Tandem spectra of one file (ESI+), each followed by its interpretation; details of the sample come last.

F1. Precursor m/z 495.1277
97.0299 | 44;
119.0480 | 47 <C6H8NaO+>;
147.0444 | 931 <C9H7O2+>;
148.0491 | 154;
165.0555 | 79 <C9H9O3+>;
187.0376 | 63 <C9H8NaO3+>;
239.0208 | 42;
257.0328 | 89;
309.0964 | 58;
310.1003 | 41;
331.0793 | 999 <C15H16NaO7+>;
332.0832 | 172;
349.0937 | 53 <C17H17O8+>;
383.0635 | 44;
495.1251 | 297 <C24H24NaO10+ precursor>
-> [M+Na]+ of C24H24O10; probably O=C(C=Cc1ccc(O)cc1)OCC1OC(OC(=O)C=Cc2ccc(O)cc2)C(O)C(O)C1O or a near isomer. Class: Cinnamic acids and derivatives. Estimated probability 0.90. Observed at 283 s.
Candidates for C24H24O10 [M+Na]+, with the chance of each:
O=C(C=Cc1ccc(O)cc1)OC1OC(CO)C(O)C(OC(=O)C=Cc2ccc(O)cc2)C1O (in silico): 9%
O=C(C=Cc1ccc(O)cc1)OC1OC(CO)C(O)C(O)C1OC(=O)C=Cc1ccc(O)cc1 (in silico): 8%
O=C(C=Cc1ccc(O)cc1)OCC1OC(OC(=O)C=Cc2ccc(O)cc2)C(O)C(O)C1O: 8%
O=C(C=Cc1ccc(O)cc1)OC1OC(CO)C(OC(=O)C=Cc2ccc(O)cc2)C(O)C1O: 8%
O=CC(OC(=O)C=Cc1ccc(O)cc1)C(OC(=O)C=Cc1ccc(O)cc1)C(O)C(O)CO: 4%
none of these: 63%

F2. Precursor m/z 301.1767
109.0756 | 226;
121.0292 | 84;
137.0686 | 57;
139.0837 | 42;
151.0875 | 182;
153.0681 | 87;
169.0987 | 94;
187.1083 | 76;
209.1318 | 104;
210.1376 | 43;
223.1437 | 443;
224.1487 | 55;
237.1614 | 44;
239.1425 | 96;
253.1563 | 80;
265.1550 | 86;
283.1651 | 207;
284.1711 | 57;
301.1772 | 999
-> Losses from the precursor: 2 H2O to 265.1550. Fragments with one fitting formula: 151.0875 C8H11N2O+. Observed at 61 s.

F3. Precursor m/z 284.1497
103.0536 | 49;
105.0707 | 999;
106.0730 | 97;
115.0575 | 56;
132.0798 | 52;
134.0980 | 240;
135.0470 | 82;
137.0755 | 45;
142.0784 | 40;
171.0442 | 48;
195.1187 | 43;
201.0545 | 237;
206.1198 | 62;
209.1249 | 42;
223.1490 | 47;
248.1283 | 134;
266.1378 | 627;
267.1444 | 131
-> Ion formula C14H22NO5+; adduct and structure open. A better scan would help confirm this. Observed at 43 s.

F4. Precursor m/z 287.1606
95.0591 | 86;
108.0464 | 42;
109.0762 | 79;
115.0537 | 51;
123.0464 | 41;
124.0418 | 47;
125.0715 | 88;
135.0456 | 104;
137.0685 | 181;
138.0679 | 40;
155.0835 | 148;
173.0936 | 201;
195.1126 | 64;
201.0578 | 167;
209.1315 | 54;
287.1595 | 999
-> Fragments with one fitting formula: 125.0715 C6H9N2O+, 109.0762 C6H9N2+. Observed at 37 s.

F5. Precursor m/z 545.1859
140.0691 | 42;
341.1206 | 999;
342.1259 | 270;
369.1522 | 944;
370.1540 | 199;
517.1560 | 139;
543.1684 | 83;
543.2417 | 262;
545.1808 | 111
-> Losses from the precursor: C2H4 to 517.1560, C6H8O6 to 369.1522. Observed at 184 s.

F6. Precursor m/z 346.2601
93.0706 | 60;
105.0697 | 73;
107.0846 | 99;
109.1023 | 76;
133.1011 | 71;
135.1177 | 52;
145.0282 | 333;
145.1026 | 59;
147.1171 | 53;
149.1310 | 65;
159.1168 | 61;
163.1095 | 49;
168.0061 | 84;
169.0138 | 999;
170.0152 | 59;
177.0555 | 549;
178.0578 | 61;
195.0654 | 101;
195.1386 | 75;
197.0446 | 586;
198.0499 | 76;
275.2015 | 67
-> Fragments with one fitting formula: 135.1177 C10H15+, 133.1011 C10H13+, 105.0697 C8H9+, 93.0706 C7H9+. Observed at 299 s.

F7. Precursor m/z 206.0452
105.0353 | 55;
132.0440 | 76 <C8H6NO+ loss of C2H2O3>;
150.0553 | 119 <C8H8NO2+ loss of C2O2>;
160.0397 | 142 <C9H6NO2+ loss of CH2O2>;
178.0500 | 999 <C9H8NO3+ loss of CO>;
179.0521 | 85
-> Tentatively xanthurenic acid, O=C(O)c1cc(O)c2cccc(O)c2n1 (C10H7NO4, [M+H]+). Class: Quinolines and derivatives. Estimated probability 0.66. Observed at 46 s.
Candidates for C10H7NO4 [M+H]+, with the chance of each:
xanthurenic acid, O=C(O)c1cc(O)c2cccc(O)c2n1: 66%
6-hydroxykynurenic acid, O=C(O)c1cc(=O)c2cc(O)ccc2[nH]1: 4%
none of these: 30%

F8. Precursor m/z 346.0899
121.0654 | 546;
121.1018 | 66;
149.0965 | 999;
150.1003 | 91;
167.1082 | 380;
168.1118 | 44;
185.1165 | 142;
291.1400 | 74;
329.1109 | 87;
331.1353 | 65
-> Fragments with one fitting formula: 149.0965 C10H13O+, 121.1018 C9H13+, 121.0654 C8H9O+. Observed at 180 s.

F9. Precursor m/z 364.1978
85.0279 | 57 <C4H5O2+>;
97.0289 | 83 <C5H5O2+>;
105.0700 | 999 <C8H9+>;
106.0736 | 72;
121.1015 | 196 <C9H13+>;
127.0399 | 74 <C6H7O3+>;
133.1014 | 716 <C10H13+>;
134.1049 | 91;
145.0498 | 88 <C6H9O4+>;
149.0959 | 45 <C10H13O+>;
150.1015 | 45;
277.1559 | 51
-> Ion formula probably C16H30NO8+. Another ion of the same compound would help confirm this. Estimated probability 0.59. Observed at 201 s.

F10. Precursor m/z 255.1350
82.0661 | 62 <C5H8N+>;
84.0816 | 90 <C5H10N+>;
99.0449 | 48 <C5H7O2+>;
108.0443 | 49 <C6H6NO+>;
120.0790 | 103;
121.0795 | 48;
122.0614 | 77 <C7H8NO+>;
132.0832 | 72;
133.0884 | 62;
134.0966 | 71 <C9H12N+>;
146.0564 | 46;
146.0965 | 60 <C10H12N+>;
147.0979 | 52;
148.1132 | 999 <C10H14N+>;
149.1138 | 69;
163.1198 | 55;
166.0872 | 46 <C9H12NO2+ loss of C3H7NO2>;
175.1248 | 151;
176.1088 | 97;
194.0811 | 45 <C10H12NO3+ loss of C2H7NO>
-> Likely formula C12H18N2O4 ([M+H]+, ion C12H19N2O4+). Estimated probability 0.88. Observed at 47 s.
Candidates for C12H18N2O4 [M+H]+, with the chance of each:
pyrraline, NC(CCCCn1c(C=O)ccc1CO)C(=O)O: 30%
none of these: 70%

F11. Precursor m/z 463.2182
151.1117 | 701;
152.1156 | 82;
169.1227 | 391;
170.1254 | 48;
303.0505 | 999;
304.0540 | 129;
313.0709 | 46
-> Ion formula probably C21H35O11+. Another ion of the same compound would help confirm this. Much of the strong signal is not assigned to this ion. Observed at 216 s.

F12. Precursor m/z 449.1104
85.0298 | 90;
97.0283 | 111 <C5H5O2+>;
127.0385 | 230 <C6H7O3+>;
140.0476 | 145 <C7H8O3+•>;
145.0527 | 113;
159.0262 | 70;
160.0942 | 67;
177.0560 | 73 <C10H9O3+>;
181.0853 | 190;
202.0580 | 82;
203.0351 | 171 <C11H7O4+>;
271.0592 | 545;
272.0639 | 103;
287.0549 | 999 <C15H11O6+>;
288.0529 | 159;
317.0676 | 631 <C16H13O7+>;
318.0703 | 112;
319.0712 | 72;
365.1220 | 157;
366.0914 | 124;
407.1325 | 574;
449.1094 | 73 <C21H21O11+ precursor>
-> Ion formula probably C21H21O11+. Estimated probability 0.84. Observed at 252 s.

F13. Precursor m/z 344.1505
117.0355 | 67;
119.0503 | 60 <C8H7O+>;
145.0286 | 739 <C9H5O2+>;
149.0609 | 116 <C9H9O2+>;
151.0771 | 162;
177.0555 | 999 <C10H9O3+>;
178.0576 | 138;
284.0699 | 119 <C16H12O5+•>;
312.0622 | 75;
314.0426 | 81;
317.0287 | 116;
330.0733 | 47
-> Ion formula C19H22NO5+; adduct and structure open. Class: Cinnamic acids and derivatives. A better scan would help confirm this. Estimated probability 0.92. Observed at 271 s.

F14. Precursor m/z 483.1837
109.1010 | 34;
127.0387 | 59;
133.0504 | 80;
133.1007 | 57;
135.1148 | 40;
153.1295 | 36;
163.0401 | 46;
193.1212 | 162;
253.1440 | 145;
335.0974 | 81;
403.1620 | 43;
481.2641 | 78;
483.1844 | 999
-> Tentative formulas, best first: C21H32NaO11+ 0.53. Top candidate: [M+Na]+ of C21H32O11. If C21H32NaO11+: fragments: 403.1620 C18H27O10+, 253.1440 C14H21O4+, 193.1212 C10H18NaO2+, 163.0401 C9H7O3+, 133.1007 C10H13+, 133.0504 C5H9O4+, 127.0387 C6H7O3+, 109.1010 C8H13+. Observed at 219 s.

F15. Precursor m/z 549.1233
147.0434 | 91;
255.0652 | 209 <C15H11O4+>;
287.0582 | 53;
287.1261 | 189;
301.0711 | 999 <C16H13O6+>;
302.0751 | 162;
451.1929 | 124;
546.3354 | 125;
547.1810 | 51;
547.3418 | 99
-> Ion formula probably C25H25O14+. Estimated probability 0.56. Observed at 267 s.
Candidates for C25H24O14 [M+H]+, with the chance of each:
COc1c(OC2OC(COC(=O)CC(=O)O)C(O)C(O)C2O)cc2occ(-c3ccc(O)cc3)c(=O)c2c1O: 20%
Chrysoeriol 7-O-(6''-malonyl-glucoside), COc1cc(-c2cc(=O)c3c(O)cc(OC4OC(COC(=O)CC(=O)O)C(O)C(O)C4O)cc3o2)ccc1O: 10%
COc1c(OC2OC(COC(=O)CC(=O)O)C(O)C(O)C2O)cc2oc(-c3ccc(O)cc3)cc(=O)c2c1O: 7%
none of these: 63%

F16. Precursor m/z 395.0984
119.0506 | 141;
147.0445 | 999 <C9H7O2+>;
148.0479 | 101
-> Ion formula probably C18H19O10+. Estimated probability 0.85. Observed at 282 s.

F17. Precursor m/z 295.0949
106.0390 | 117;
108.0557 | 191 <C5H6N3+>;
120.0425 | 174 <C5H4N4+•>;
124.0512 | 53 <C5H6N3O+>;
134.0335 | 77;
176.0566 | 999 <C7H6N5O+>;
177.0640 | 96;
295.0962 | 270 <C14H11N6O2+ precursor>
-> Ion formula C14H11N6O2+; adduct and structure open. Estimated probability 0.97. Observed at 168 s.
Candidates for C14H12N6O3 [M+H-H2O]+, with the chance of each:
Pteroic acid, Nc1nc(O)c2nc(CNc3ccc(C(=O)O)cc3)cnc2n1: 30%
none of these: 70%

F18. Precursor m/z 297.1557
108.0462 | 47;
109.0758 | 47 <C6H9N2+>;
128.0719 | 81 <C6H10NO2+>;
132.0472 | 44;
132.0811 | 999 <C9H10N+>;
133.0850 | 104;
137.0618 | 43;
147.0903 | 53;
151.0729 | 49;
159.0927 | 157 <C10H11N2+>;
160.0743 | 178;
160.1006 | 44;
177.1026 | 76 <C10H13N2O+>;
192.1028 | 834 <C11H14NO2+>;
193.1019 | 102;
202.0998 | 50;
205.0954 | 94;
219.1116 | 296;
230.0901 | 44;
234.1198 | 78;
279.1446 | 104;
297.1593 | 71 <C13H21N4O4+ precursor>
-> Ion formula probably C13H21N4O4+. Estimated probability 0.58. Observed at 55 s.
Candidates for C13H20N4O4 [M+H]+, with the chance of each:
COC(=O)C(CCCNC(=N)N)n1c(C=O)ccc1CO (in silico): 15%
none of these: 85%

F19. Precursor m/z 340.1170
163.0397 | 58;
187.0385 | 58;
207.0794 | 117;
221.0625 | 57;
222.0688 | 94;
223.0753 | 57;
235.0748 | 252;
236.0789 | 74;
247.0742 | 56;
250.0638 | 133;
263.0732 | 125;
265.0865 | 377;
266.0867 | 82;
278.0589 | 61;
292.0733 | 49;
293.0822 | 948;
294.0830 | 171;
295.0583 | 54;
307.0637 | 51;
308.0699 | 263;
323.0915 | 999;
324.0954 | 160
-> Ion formula probably C17H19NNaO5+. Another ion of the same compound would help confirm this. Observed at 256 s.

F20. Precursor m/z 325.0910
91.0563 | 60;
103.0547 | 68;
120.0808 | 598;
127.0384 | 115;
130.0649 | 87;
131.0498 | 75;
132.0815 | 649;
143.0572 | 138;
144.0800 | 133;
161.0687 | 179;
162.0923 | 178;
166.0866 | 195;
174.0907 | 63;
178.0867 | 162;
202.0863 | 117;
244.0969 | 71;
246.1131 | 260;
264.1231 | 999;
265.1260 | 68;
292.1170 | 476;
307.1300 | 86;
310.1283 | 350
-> Fragments with one fitting formula: 132.0815 C9H10N+, 130.0649 C9H8N+, 120.0808 C8H10N+, 103.0547 C8H7+. Commonly read as 120.0808 (phenylalanine immonium), though other structures fit. Observed at 29 s.

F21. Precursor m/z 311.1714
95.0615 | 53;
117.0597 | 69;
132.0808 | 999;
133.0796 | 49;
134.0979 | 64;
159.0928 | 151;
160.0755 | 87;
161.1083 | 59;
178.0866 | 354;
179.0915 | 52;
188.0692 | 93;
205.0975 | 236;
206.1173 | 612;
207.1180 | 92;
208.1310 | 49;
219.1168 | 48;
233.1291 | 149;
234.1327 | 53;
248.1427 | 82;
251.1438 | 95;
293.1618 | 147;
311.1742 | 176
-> Tentative formulas, best first: C14H23N4O4+ 0.72. Top candidate: [M+H]+ of C14H22N4O4. If C14H23N4O4+: main product ions: 293.1618 C14H21N4O3+, 233.1291 C13H17N2O2+, 206.1173 C12H16NO2+, 205.0975 C11H13N2O2+, 178.0866 C10H12NO2+, 161.1083 C10H13N2+, 160.0755 C10H10NO+, 159.0928 C10H11N2+, 132.0808 C9H10N+, 95.0615 C5H7N2+. Losses from the precursor: H2O to 293.1618. Observed at 124 s.

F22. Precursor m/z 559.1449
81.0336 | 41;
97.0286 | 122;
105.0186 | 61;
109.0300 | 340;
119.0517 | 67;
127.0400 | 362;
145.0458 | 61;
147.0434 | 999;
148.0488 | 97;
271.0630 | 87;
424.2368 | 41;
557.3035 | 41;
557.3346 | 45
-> Ion formula probably C27H27O13+. Another ion of the same compound would help confirm this. Observed at 297 s.

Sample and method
Source given for the study: food metagenome
Instrument: maXis
Preparation in this study: Standard ethanol extraction; C18 reversed-phase UHPLC on a Bruker maXis Impact, positive-mode LC-MS/MS.
This injection: material: Herb salt, large amount; method: C18 RP-UHPLC, positive mode, maXis Impact; extract: ethanol
Project: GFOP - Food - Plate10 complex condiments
